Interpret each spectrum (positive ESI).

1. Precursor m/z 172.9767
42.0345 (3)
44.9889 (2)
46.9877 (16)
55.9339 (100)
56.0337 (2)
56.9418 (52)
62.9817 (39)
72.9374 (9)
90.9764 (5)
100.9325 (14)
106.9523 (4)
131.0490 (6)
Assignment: Likely inorganic or metal-containing ion. Estimated probability 0.80. Retention 0.8 min.

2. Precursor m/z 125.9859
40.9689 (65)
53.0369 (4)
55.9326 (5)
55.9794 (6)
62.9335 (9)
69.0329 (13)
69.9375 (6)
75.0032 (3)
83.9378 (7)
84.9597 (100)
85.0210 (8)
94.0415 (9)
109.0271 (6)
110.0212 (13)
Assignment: Likely inorganic or metal-containing ion. Estimated probability 0.80. Retention 0.8 min.

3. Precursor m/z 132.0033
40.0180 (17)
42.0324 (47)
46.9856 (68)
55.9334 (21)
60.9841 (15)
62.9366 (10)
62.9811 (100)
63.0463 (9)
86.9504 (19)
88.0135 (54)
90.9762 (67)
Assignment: Likely inorganic or metal-containing ion. Estimated probability 0.80. Retention 0.8 min.

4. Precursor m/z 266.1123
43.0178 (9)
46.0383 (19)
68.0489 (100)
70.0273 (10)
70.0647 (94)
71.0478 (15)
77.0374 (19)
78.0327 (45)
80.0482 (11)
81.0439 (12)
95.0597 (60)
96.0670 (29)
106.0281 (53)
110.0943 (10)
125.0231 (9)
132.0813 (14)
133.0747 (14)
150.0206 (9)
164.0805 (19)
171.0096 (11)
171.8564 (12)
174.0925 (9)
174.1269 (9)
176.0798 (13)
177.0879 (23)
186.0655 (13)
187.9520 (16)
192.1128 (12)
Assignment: Ion C12H16N3O4+, likely [M+H]+ of C12H15N3O4; structure open. Estimated probability 0.87. Retention 0.8 min.
Structure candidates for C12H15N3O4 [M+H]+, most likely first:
  CC#Cc1cn(C2CC(O)C(CO)O2)c(=O)nc1N, p=0.10
  something else, p=0.90
Peaks:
  m/z 192.1128 C10H14N3O+ (loss of C2H2O3)
  m/z 186.0655 C10H8N3O+ (loss of C2H8O3)
  m/z 177.0879 C6H13N2O4+ (loss of C6H3N)
  m/z 176.0798 C9H10N3O+ (loss of C3H6O3)
  m/z 174.0925 C11H12NO+ (loss of CH4N2O3)
  m/z 164.0805 C8H10N3O+
  m/z 133.0747 C8H9N2+
  m/z 132.0813 C9H10N+
  m/z 125.0231 C6H5O3+
  m/z 110.0943 C7H12N+
  m/z 106.0281 C6H4NO+
  m/z 95.0597 C5H7N2+
  m/z 81.0439 C4H5N2+
  m/z 80.0482 C5H6N+
  m/z 78.0327 C5H4N+
  m/z 77.0374 C6H5+
  m/z 70.0647 C4H8N+
  m/z 70.0273 C3H4NO+
  m/z 68.0489 C4H6N+
  m/z 43.0178 C2H3O+

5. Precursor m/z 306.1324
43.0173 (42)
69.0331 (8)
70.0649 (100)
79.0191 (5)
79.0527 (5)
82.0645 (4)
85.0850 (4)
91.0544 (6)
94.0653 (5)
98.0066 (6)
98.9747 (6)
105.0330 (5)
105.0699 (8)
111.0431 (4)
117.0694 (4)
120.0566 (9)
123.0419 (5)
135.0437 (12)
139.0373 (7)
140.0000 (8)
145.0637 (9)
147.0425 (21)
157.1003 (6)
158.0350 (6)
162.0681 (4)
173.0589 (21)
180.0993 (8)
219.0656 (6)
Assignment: Ion C16H20NO5+, likely [M+H]+ of C16H19NO5; structure open. Estimated probability 0.84. Retention 0.9 min.
Structure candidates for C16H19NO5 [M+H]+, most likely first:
  Rohitukine, Cc1cc(=O)c2c(O)cc(O)c(C3CCN(C)CC3O)c2o1, p=0.30
  Cc1ccc(C(c2oc(C)cc(=O)c2O)N2CCOCC2)o1 (in silico), p=0.09
  something else, p=0.61
Peaks:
  m/z 219.0656 C12H11O4+ (loss of C4H9NO)
  m/z 173.0589 C11H9O2+
  m/z 157.1003 C12H13+
  m/z 147.0425 C9H7O2+
  m/z 145.0637 C10H9O+
  m/z 139.0373 C7H7O3+
  m/z 135.0437 C8H7O2+
  m/z 123.0419 C7H7O2+
  m/z 117.0694 C9H9+
  m/z 111.0431 C6H7O2+
  m/z 105.0699 C8H9+
  m/z 105.0330 C7H5O+
  m/z 94.0653 C6H8N+
  m/z 91.0544 C7H7+
  m/z 82.0645 C5H8N+
  m/z 79.0527 C6H7+
  m/z 79.0191 C5H3O+
  m/z 70.0649 C4H8N+
  m/z 69.0331 C4H5O+
  m/z 43.0173 C2H3O+

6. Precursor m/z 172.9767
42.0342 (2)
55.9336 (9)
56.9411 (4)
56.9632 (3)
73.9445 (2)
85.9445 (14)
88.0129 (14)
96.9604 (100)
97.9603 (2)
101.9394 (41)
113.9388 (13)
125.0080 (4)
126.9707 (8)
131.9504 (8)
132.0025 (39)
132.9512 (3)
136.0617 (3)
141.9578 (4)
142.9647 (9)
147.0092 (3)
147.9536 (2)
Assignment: Likely inorganic or metal-containing ion. Estimated probability 0.80. Retention 0.9 min.

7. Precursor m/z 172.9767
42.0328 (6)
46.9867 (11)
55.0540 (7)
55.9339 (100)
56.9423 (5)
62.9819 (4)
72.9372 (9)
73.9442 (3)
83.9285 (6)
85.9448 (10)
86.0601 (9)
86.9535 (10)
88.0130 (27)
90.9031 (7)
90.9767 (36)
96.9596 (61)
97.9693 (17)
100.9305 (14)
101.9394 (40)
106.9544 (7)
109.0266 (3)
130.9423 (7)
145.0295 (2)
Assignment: Likely inorganic or metal-containing ion. Estimated probability 0.80. Retention 0.9 min.

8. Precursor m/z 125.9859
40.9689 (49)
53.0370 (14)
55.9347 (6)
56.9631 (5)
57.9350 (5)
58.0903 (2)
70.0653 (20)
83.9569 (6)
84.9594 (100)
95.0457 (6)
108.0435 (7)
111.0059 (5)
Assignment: Likely inorganic or metal-containing ion. Estimated probability 0.80. Retention 0.9 min.

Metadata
Sample origin: Penicillium atrosanguineum
Acquired on: 6545 Q-TOF LC/MS
Preparation in this study: Cultures grown 11 days at 25 C, extracted with methanol or diluted in acetonitrile, analysed by LC-MS on an Agilent 6545 Q-TOF.
Extract: methanol 1:1
Time: 11 days
Medium: MEA-OX
Strain: 34669
Genotype: wild type
Dataset: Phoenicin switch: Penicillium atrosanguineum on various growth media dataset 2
Keywords: Penicillium, phoenicin
